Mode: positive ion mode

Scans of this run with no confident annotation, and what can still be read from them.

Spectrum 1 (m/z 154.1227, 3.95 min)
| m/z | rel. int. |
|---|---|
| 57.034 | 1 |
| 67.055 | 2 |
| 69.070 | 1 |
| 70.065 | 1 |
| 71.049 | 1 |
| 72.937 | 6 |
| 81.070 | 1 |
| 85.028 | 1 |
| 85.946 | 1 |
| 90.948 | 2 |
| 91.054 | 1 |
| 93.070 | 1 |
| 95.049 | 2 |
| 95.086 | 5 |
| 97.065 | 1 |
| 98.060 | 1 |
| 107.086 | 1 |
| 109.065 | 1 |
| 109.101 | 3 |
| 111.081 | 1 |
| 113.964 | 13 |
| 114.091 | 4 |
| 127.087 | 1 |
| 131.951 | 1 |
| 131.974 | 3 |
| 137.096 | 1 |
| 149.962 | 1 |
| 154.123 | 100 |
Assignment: Tentative composition C9H16NO+.

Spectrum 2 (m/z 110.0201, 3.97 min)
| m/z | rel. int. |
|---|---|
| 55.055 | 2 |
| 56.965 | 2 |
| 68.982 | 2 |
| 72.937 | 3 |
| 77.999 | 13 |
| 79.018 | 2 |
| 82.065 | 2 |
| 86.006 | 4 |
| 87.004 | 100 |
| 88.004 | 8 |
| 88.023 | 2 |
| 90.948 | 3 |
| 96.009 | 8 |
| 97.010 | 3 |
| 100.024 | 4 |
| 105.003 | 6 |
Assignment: Reads as magnesium adduct ion (MgC2H4N3O+). This scan alone may not settle the call. (p = 0.89)

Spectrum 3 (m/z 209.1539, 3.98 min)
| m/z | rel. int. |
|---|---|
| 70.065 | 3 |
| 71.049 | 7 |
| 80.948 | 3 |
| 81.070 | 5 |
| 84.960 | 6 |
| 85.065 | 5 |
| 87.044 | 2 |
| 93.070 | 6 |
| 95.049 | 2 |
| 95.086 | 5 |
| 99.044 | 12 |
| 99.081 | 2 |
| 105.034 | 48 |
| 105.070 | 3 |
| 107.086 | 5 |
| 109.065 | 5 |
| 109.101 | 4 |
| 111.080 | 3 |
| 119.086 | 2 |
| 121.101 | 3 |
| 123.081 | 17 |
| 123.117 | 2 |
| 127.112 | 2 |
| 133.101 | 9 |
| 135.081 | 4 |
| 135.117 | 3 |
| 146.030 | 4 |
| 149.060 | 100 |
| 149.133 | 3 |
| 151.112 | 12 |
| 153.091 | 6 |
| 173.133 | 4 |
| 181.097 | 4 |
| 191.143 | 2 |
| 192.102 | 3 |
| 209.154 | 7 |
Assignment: Tentative composition C13H21O2+. Much of the strong signal is not assigned to this ion.

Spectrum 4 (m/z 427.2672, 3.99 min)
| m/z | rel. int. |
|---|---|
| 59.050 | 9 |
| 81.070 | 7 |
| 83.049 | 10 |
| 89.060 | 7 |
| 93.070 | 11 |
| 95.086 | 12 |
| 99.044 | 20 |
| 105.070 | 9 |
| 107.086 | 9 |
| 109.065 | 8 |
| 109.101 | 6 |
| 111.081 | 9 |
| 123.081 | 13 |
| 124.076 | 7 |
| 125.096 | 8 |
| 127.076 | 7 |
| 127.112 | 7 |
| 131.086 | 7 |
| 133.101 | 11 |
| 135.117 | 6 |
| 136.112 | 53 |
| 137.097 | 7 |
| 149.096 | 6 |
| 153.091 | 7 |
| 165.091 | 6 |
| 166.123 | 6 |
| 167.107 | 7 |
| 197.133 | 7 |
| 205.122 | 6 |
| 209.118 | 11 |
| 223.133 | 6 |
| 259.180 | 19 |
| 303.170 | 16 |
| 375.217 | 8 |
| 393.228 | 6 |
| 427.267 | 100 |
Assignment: Small ions: 166.123 C10H16NO+, 165.091 C10H13O2+, 153.091 C9H13O2+, 149.096 C10H13O+, 136.112 C9H14N+, 135.117 C10H15+, 133.101 C10H13+, 131.086 C10H11+, 127.112 C8H15O+, 127.076 C7H11O2+, 125.096 C8H13O+, 124.076 C7H10NO+, 123.081 C8H11O+, 111.081 C7H11O+, 109.101 C8H13+, 109.065 C7H9O+, 107.086 C8H11+, 105.070 C8H9+, 99.044 C5H7O2+, 95.086 C7H11+, 93.070 C7H9+, 89.060 C4H9O2+, 83.049 C5H7O+, 81.070 C6H9+, 59.050 C3H7O+.

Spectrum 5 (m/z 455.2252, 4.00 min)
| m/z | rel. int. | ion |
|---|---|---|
| 81.070 | 4 | C6H9+ |
| 83.086 | 2 | C6H11+ |
| 87.044 | 2 | C4H7O2+ |
| 89.060 | 3 | C4H9O2+ |
| 93.070 | 4 | C7H9+ |
| 95.085 | 4 | C7H11+ |
| 97.065 | 3 | C6H9O+ |
| 97.101 | 10 | C7H13+ |
| 99.044 | 4 | C5H7O2+ |
| 105.070 | 4 | C8H9+ |
| 107.086 | 6 | C8H11+ |
| 111.081 | 2 | C7H11O+ |
| 113.060 | 2 | C6H9O2+ |
| 119.086 | 2 | C9H11+ |
| 121.101 | 3 | C9H13+ |
| 123.081 | 2 | C8H11O+ |
| 125.096 | 14 | C8H13O+ |
| 133.086 | 2 | C6H13O3+ |
| 133.101 | 2 | C10H13+ |
| 135.080 | 4 | C9H11O+ |
| 145.101 | 3 | C11H13+ |
| 149.036 | 2 |  |
| 153.091 | 4 | C9H13O2+ |
| 155.106 | 2 | C9H15O2+ |
| 165.091 | 2 | C10H13O2+ |
| 171.102 | 6 | C9H15O3+ |
| 183.102 | 2 | C10H15O3+ |
| 189.112 | 11 | C9H17O4+ |
| 211.094 | 36 | C9H16NaO4+ |
| 212.098 | 4 |  |
| 227.128 | 2 | C12H19O4+ |
| 245.138 | 11 | C12H21O5+ |
| 267.120 | 26 | C12H20NaO5+ loss of C9H16O4 |
| 268.124 | 3 |  |
| 390.821 | 2 |  |
| 455.225 | 100 | precursor |
Assignment: Tentative composition C21H36NaO9+.

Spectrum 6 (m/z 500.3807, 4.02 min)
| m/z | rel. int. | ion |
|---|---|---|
| 57.034 | 6 | C3H5O+ |
| 59.050 | 100 | C3H7O+ |
| 60.053 | 2 |  |
| 91.889 | 3 |  |
| 99.044 | 5 | C5H7O2+ |
| 99.081 | 2 |  |
| 107.086 | 3 |  |
| 109.065 | 2 |  |
| 115.076 | 5 | C6H11O2+ |
| 117.091 | 38 | C6H13O2+ |
| 125.096 | 3 |  |
| 149.096 | 2 |  |
| 167.107 | 3 |  |
| 175.133 | 15 | C9H19O3+ |
| 180.102 | 2 |  |
| 183.102 | 2 |  |
| 209.117 | 2 |  |
| 214.144 | 4 | C11H20NO3+ |
| 233.175 | 4 |  |
Assignment: Tentatively PPG (8), CC(O)COC(C)COC(C)COC(C)COC(C)COC(C)COC(C)COC(C)CO (C24H50O9, [M+NH4]+). Class: Organooxygen compounds. (p = 0.70).
Ranked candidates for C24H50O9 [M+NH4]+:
PPG (8), CC(O)COC(C)COC(C)COC(C)COC(C)COC(C)COC(C)COC(C)CO, p=70%
CC(O)COC(C)COC(C)COC(C)COCC(C)OCC(C)OCC(C)OCC(C)O, p=6%
something else, p=24%

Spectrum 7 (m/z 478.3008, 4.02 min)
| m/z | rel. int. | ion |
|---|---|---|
| 55.055 | 5 | C4H7+ |
| 59.050 | 100 | C3H7O+ |
| 67.055 | 7 | C5H7+ |
| 71.050 | 5 | C4H7O+ |
| 83.049 | 11 | C5H7O+ |
| 85.065 | 6 | C5H9O+ |
| 89.060 | 5 | C4H9O2+ |
| 93.030 | 5 |  |
| 95.086 | 11 | C7H11+ |
| 96.018 | 5 |  |
| 97.102 | 7 | C7H13+ |
| 99.044 | 8 | C5H7O2+ |
| 99.081 | 6 | C6H11O+ |
| 101.060 | 13 | C5H9O2+ |
| 104.004 | 6 |  |
| 105.070 | 7 | C8H9+ |
| 109.065 | 7 | C7H9O+ |
| 109.102 | 5 | C8H13+ |
| 123.081 | 9 | C8H11O+ |
| 133.101 | 8 | C10H13+ |
| 147.117 | 7 | C11H15+ |
| 149.096 | 7 | C10H13O+ |
| 189.113 | 9 | C9H17O4+ |
| 212.230 | 7 |  |
| 227.128 | 6 | C12H19O4+ |
| 233.076 | 14 |  |
| 307.208 | 6 |  |
| 431.762 | 7 |  |
| 444.787 | 6 |  |
| 470.883 | 6 |  |
Assignment: Ion C23H44NO9+, likely [M+NH4]+ of C23H40O9; structure open. This scan alone may not settle the call. (p = 0.80)

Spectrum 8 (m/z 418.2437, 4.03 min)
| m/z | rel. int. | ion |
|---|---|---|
| 55.055 | 3 |  |
| 67.055 | 4 |  |
| 76.075 | 3 |  |
| 81.070 | 4 | C6H9+ |
| 90.977 | 3 |  |
| 93.070 | 4 |  |
| 95.086 | 13 | C7H11+ |
| 97.065 | 6 | C6H9O+ |
| 97.101 | 4 |  |
| 99.044 | 7 | C5H7O2+ |
| 101.060 | 4 |  |
| 107.086 | 23 | C8H11+ |
| 108.089 | 3 |  |
| 111.081 | 4 |  |
| 121.101 | 6 | C9H13+ |
| 123.117 | 5 | C9H15+ |
| 125.096 | 9 | C8H13O+ |
| 133.101 | 4 |  |
| 143.107 | 3 |  |
| 149.096 | 7 | C10H13O+ |
| 151.112 | 3 |  |
| 153.091 | 3 |  |
| 167.107 | 100 | C10H15O2+ |
| 168.110 | 11 |  |
| 171.102 | 6 | C9H15O3+ |
| 186.064 | 3 |  |
| 189.112 | 10 | C9H17O4+ |
| 195.102 | 6 | C11H15O3+ |
| 213.112 | 14 | C11H17O4+ |
| 215.128 | 6 | C11H19O4+ |
| 227.128 | 8 | C12H19O4+ loss of C8H17NO4 |
| 231.124 | 3 |  |
| 245.138 | 8 | C12H21O5+ loss of C8H15NO3 |
| 318.990 | 3 |  |
| 350.697 | 3 |  |
| 385.224 | 5 |  |
Assignment: Ion C20H36NO8+, likely [M+NH4]+ of C20H32O8; structure open. (p = 0.74)

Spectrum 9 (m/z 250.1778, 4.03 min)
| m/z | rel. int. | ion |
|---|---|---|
| 59.050 | 14 | C3H7O+ loss of C10H18NNaO |
| 67.055 | 5 | C5H7+ loss of C8H18NNaO2 |
| 67.986 | 3 |  |
| 79.054 | 3 | C6H7+ loss of C7H18NNaO2 |
| 81.070 | 6 | C6H9+ loss of C7H16NNaO2 |
| 91.054 | 3 | C7H7+ loss of C6H18NNaO2 |
| 93.070 | 5 | C7H9+ loss of C6H16NNaO2 |
| 95.085 | 4 | C7H11+ loss of C6H14NNaO2 |
| 97.028 | 3 | C5H5O2+ loss of C8H20NNa |
| 105.070 | 3 | C8H9+ loss of C5H16NNaO2 |
| 107.086 | 6 | C8H11+ loss of C5H14NNaO2 |
| 109.065 | 5 | C7H9O+ loss of C6H16NNaO |
| 110.060 | 5 | C6H8NO+ loss of C7H17NaO |
| 110.948 | 3 |  |
| 111.081 | 3 | C7H11O+ loss of C6H14NNaO |
| 119.086 | 3 | C9H11+ loss of C4H14NNaO2 |
| 121.101 | 7 | C9H13+ loss of C4H12NNaO2 |
| 123.081 | 7 | C8H11O+ loss of C5H14NNaO |
| 125.097 | 3 | C8H13O+ loss of C5H12NNaO |
| 133.101 | 4 | C10H13+ loss of C3H12NNaO2 |
| 135.080 | 3 | C9H11O+ loss of C4H14NNaO |
| 144.978 | 2 |  |
| 145.930 | 3 |  |
| 154.123 | 3 | C9H16NO+ loss of C4H9NaO |
| 167.108 | 4 | C10H15O2+ loss of C3H10NNa |
| 169.981 | 3 |  |
| 173.133 | 5 | C13H17+ loss of H8NNaO2 |
| 204.139 | 28 |  |
| 205.142 | 4 |  |
| 220.133 | 7 |  |
| 232.133 | 14 |  |
| 234.149 | 3 |  |
| 250.178 | 100 | precursor |
Assignment: Ion formula C13H25NNaO2+; adduct and structure open. This ion alone may not settle the call. (p = 0.98)

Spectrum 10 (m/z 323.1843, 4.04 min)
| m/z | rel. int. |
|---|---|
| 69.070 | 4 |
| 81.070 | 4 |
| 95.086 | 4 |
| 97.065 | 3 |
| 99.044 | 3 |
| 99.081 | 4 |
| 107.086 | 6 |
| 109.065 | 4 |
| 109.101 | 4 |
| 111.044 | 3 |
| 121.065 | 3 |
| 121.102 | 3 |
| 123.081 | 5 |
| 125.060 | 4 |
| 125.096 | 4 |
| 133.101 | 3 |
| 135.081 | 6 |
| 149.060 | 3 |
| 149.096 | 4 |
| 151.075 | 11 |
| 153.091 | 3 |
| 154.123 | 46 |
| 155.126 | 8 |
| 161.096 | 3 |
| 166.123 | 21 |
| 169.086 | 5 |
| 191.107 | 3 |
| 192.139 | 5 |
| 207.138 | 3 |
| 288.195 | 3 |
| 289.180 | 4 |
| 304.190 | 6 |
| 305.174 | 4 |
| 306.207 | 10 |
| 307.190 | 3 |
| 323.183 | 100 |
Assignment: Tentative composition C16H28NaO5+. This ion alone may not settle the call.

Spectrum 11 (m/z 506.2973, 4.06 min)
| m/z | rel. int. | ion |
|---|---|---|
| 55.055 | 6 | C4H7+ |
| 67.055 | 7 | C5H7+ |
| 79.054 | 7 | C6H7+ |
| 83.049 | 7 | C5H7O+ |
| 95.085 | 9 | C7H11+ |
| 97.065 | 5 | C6H9O+ |
| 97.101 | 18 | C7H13+ |
| 107.086 | 6 | C8H11+ |
| 109.102 | 6 | C8H13+ |
| 111.044 | 9 | C6H7O2+ |
| 121.101 | 9 | C9H13+ |
| 123.081 | 6 | C8H11O+ |
| 125.096 | 35 | C8H13O+ |
| 133.102 | 7 | C10H13+ |
| 135.117 | 10 | C10H15+ |
| 139.112 | 7 | C9H15O+ |
| 145.101 | 8 | C11H13+ |
| 147.117 | 7 | C11H15+ |
| 149.097 | 5 | C10H13O+ |
| 163.112 | 21 | C11H15O+ |
| 171.102 | 15 | C9H15O3+ |
| 173.097 | 5 | C12H13O+ |
| 181.123 | 22 | C11H17O2+ |
| 189.113 | 27 | C9H17O4+ |
| 191.107 | 21 | C12H15O2+ |
| 209.118 | 14 | C12H17O3+ |
| 227.128 | 100 | C12H19O4+ |
| 228.131 | 13 |  |
| 245.138 | 57 | C12H21O5+ |
| 246.141 | 11 |  |
| 283.154 | 22 | C15H23O5+ |
| 301.165 | 18 | C15H25O6+ |
| 302.168 | 5 |  |
| 453.248 | 12 | C24H37O8+ loss of 2 H2O + NH3 |
| 471.259 | 11 | C24H39O9+ loss of H2O + NH3 |
| 472.262 | 6 |  |
Assignment: Tentative composition C24H44NO10+. (p = 0.88)

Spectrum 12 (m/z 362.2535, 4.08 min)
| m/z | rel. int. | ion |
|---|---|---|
| 59.050 | 17 | C3H7O+ |
| 67.055 | 13 | C5H7+ |
| 71.086 | 22 | C5H11+ |
| 81.070 | 19 | C6H9+ |
| 90.977 | 46 |  |
| 93.070 | 22 | C7H9+ |
| 95.086 | 25 | C7H11+ |
| 97.065 | 14 | C6H9O+ |
| 99.081 | 14 | C6H11O+ |
| 107.086 | 16 | C8H11+ |
| 109.101 | 22 | C8H13+ |
| 111.081 | 12 | C7H11O+ |
| 113.060 | 12 | C6H9O2+ |
| 119.086 | 11 | C9H11+ |
| 121.101 | 15 | C9H13+ |
| 123.081 | 18 | C8H11O+ |
| 125.096 | 29 | C8H13O+ |
| 137.097 | 14 | C9H13O+ |
| 139.112 | 13 | C9H15O+ |
| 151.112 | 13 | C10H15O+ |
| 154.123 | 62 | C9H16NO+ |
| 155.107 | 43 | C9H15O2+ |
| 158.964 | 26 |  |
| 163.112 | 18 | C11H15O+ loss of C7H21NO5 |
| 165.091 | 16 | C10H13O2+ loss of C8H23NO4 |
| 166.123 | 100 | C10H16NO+ loss of C8H20O5 |
| 167.126 | 14 |  |
| 173.117 | 17 | C9H17O3+ loss of C9H19NO3 |
| 183.102 | 14 | C10H15O3+ loss of C8H21NO3 |
| 191.107 | 16 | C12H15O2+ loss of C6H21NO4 |
| 193.123 | 30 | C12H17O2+ loss of C6H19NO4 |
| 208.133 | 62 |  |
| 209.118 | 20 |  |
| 209.137 | 19 |  |
| 291.196 | 45 | C18H27O3+ loss of H9NO3 |
| 309.206 | 23 | C18H29O4+ loss of 2 H2O + NH3 |
Assignment: Ion formula C18H36NO6+; adduct and structure open. This scan alone may not settle the call. (p = 0.96)

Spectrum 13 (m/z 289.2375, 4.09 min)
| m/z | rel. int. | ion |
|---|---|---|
| 55.055 | 32 | C4H7+ |
| 57.070 | 18 | C4H9+ |
| 59.050 | 20 | C3H7O+ |
| 69.070 | 64 | C5H9+ |
| 81.070 | 40 | C6H9+ |
| 83.086 | 46 | C6H11+ |
| 90.977 | 100 |  |
| 93.070 | 24 | C7H9+ loss of C9H24O4 |
| 95.086 | 51 | C7H11+ loss of C9H22O4 |
| 97.065 | 15 | C6H9O+ loss of C10H24O3 |
| 97.101 | 63 | C7H13+ loss of C9H20O4 |
| 107.086 | 16 | C8H11+ loss of C8H22O4 |
| 109.101 | 22 | C8H13+ loss of C8H20O4 |
| 111.081 | 34 | C7H11O+ loss of C9H22O3 |
| 111.117 | 31 | C8H15+ loss of C8H18O4 |
| 119.086 | 26 | C9H11+ loss of C7H22O4 |
| 121.101 | 34 | C9H13+ loss of C7H20O4 |
| 123.081 | 15 | C8H11O+ loss of C8H22O3 |
| 127.075 | 18 | C7H11O2+ loss of C9H22O2 |
| 133.101 | 28 | C10H13+ loss of C6H20O4 |
| 135.117 | 33 | C10H15+ loss of C6H18O4 |
| 137.096 | 19 | C9H13O+ loss of C7H20O3 |
| 138.092 | 16 |  |
| 139.076 | 25 | C8H11O2+ loss of C8H22O2 |
| 139.112 | 15 | C9H15O+ loss of C7H18O3 |
| 147.117 | 29 | C11H15+ loss of C5H18O4 |
| 151.112 | 22 | C10H15O+ loss of C6H18O3 |
| 151.148 | 15 | C11H19+ loss of C5H14O4 |
| 153.128 | 17 | C10H17O+ loss of C6H16O3 |
| 161.132 | 26 |  |
| 166.123 | 16 |  |
| 169.086 | 15 |  |
| 217.195 | 63 | C16H25+ loss of H8O4 |
| 220.934 | 34 |  |
| 235.206 | 47 | C16H27O+ loss of 3 H2O |
| 273.185 | 17 |  |
Assignment: Ion C16H33O4+, likely [M+H]+ of C16H32O4; structure open. (p = 0.96)

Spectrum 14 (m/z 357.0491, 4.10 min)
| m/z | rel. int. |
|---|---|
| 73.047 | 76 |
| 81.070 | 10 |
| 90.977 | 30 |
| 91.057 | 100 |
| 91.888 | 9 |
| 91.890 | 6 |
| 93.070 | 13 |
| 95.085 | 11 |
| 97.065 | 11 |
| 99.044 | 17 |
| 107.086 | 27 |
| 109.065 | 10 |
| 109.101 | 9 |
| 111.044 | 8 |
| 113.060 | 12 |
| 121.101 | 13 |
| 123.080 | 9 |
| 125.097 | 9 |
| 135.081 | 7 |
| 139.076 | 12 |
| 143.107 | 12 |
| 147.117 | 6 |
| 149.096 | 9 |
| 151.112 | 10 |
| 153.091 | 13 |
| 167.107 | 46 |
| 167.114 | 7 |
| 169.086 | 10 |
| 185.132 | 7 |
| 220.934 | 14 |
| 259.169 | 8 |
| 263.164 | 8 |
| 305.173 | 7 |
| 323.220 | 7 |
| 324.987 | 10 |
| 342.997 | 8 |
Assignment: Small ions: 151.112 C10H15O+, 149.096 C10H13O+, 147.117 C11H15+, 143.107 C8H15O2+, 139.076 C8H11O2+, 135.081 C9H11O+, 125.097 C8H13O+, 123.080 C8H11O+, 121.101 C9H13+, 113.060 C6H9O2+, 111.044 C6H7O2+, 109.101 C8H13+, 109.065 C7H9O+, 107.086 C8H11+, 99.044 C5H7O2+, 97.065 C6H9O+, 95.085 C7H11+, 93.070 C7H9+, 81.070 C6H9+.

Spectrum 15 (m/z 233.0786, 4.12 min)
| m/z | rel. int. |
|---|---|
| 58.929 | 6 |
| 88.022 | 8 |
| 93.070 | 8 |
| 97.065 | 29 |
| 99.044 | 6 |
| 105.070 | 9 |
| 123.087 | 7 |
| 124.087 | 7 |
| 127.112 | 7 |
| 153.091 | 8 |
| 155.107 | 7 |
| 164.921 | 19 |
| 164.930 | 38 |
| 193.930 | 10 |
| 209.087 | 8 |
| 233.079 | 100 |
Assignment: Reads as inorganic or metal-containing ion. This scan alone may not settle the call. (p = 0.78)

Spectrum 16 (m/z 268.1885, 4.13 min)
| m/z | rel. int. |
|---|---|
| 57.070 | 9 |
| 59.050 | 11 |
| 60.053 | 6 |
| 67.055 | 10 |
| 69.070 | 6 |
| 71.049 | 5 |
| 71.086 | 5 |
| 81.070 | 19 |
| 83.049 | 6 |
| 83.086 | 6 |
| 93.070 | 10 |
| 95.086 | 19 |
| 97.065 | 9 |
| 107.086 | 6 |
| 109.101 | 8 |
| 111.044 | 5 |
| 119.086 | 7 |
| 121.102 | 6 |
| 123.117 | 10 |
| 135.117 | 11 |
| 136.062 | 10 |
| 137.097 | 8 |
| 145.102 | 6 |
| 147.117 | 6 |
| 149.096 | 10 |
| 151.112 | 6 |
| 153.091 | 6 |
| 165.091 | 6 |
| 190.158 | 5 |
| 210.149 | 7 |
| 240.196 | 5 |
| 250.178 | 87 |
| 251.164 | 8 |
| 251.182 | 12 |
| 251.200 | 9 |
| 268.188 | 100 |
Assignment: Ranked ion formulas (unconfirmed): C13H27NNaO3+ (score 0.33, explains 82%). Mass differences fit H2O to 250.178. Small ions: 136.062 C5H6N5+, 83.086 C6H11+, 71.086 C5H11+, 71.049 C4H7O+, 69.070 C5H9+, 67.055 C5H7+, 59.050 C3H7O+, 57.070 C4H9+.
